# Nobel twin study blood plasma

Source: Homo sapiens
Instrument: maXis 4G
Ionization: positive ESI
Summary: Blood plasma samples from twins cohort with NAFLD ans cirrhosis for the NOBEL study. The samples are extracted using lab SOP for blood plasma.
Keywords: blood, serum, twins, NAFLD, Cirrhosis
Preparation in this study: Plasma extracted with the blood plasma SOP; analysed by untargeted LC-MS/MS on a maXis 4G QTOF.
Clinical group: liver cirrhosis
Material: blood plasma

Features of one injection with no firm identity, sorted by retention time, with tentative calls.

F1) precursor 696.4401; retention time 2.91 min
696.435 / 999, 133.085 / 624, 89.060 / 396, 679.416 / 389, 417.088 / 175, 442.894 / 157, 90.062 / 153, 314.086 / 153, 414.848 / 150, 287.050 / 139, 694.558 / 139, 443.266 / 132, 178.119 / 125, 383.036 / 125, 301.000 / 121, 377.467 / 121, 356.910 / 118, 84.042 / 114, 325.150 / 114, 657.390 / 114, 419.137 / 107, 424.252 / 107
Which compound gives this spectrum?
Ion formula probably C30H66NO16+. A better scan would help confirm this.

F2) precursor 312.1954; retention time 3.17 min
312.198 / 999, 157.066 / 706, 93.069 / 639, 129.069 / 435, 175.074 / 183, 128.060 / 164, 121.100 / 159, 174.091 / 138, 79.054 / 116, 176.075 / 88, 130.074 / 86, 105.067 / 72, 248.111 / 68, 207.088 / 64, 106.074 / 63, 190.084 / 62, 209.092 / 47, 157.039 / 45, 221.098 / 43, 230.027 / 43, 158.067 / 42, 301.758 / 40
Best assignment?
Low-mass fragments fit 129.069 C10H9+, 93.069 C7H9+, 79.054 C6H7+.

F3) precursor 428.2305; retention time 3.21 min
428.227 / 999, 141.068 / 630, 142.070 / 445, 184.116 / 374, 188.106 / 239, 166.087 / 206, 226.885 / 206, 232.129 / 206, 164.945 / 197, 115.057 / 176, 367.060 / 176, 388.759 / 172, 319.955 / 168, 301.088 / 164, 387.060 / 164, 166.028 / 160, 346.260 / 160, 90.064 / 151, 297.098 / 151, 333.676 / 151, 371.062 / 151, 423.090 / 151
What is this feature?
Unknown.

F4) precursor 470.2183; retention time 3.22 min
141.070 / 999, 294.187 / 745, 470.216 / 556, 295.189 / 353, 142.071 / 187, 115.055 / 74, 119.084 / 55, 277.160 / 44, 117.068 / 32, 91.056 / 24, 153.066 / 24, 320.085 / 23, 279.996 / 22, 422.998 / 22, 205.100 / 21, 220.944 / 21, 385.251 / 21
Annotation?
Neutral losses: C6H8O6 to 294.187. Low-mass fragments fit 141.070 C11H9+.

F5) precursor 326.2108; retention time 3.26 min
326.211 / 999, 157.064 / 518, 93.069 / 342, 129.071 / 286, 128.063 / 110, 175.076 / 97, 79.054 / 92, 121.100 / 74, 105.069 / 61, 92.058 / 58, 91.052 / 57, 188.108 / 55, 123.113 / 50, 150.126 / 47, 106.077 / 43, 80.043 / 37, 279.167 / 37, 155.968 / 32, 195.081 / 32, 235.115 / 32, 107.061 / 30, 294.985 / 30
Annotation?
Low-mass fragments fit 93.069 C7H9+, 79.054 C6H7+.

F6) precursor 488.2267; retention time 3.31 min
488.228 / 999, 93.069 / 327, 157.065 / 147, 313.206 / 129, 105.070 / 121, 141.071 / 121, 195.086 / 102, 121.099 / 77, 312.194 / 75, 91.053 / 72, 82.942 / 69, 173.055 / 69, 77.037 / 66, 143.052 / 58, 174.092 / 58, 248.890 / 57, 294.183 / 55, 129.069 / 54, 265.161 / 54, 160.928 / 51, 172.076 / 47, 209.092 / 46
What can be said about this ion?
Neutral losses: C6H8O6 to 312.194. Low-mass fragments fit 173.055 C6H9N2O4+, 105.070 C8H9+.

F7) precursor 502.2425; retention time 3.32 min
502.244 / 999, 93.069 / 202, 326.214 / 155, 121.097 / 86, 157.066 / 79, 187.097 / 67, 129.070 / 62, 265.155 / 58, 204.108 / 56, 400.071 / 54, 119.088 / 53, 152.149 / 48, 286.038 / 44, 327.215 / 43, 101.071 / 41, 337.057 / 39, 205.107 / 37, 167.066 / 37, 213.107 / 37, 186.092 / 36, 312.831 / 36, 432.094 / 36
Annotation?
Ion formula probably C27H36NO8+. This ion alone may not settle the call.

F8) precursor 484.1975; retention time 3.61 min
141.070 / 999 (C11H9+), 173.059 / 569 (C11H9O2+), 484.197 / 458 (C27H26N5O4+ (precursor)), 310.142 / 105 (C19H20NO3+), 174.062 / 102, 158.065 / 74, 142.074 / 67, 349.081 / 66, 253.933 / 58, 157.062 / 54, 151.078 / 53, 309.210 / 53, 464.270 / 53, 326.861 / 51, 140.070 / 47 (C7H10NO2+), 466.190 / 47, 86.095 / 46 (C5H12N+), 382.926 / 46, 115.053 / 44 (C9H7+), 259.099 / 44, 463.293 / 44, 213.126 / 43 (C15H17O+)
Which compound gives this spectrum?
Ion formula probably C27H26N5O4+. Confidence 0.57.
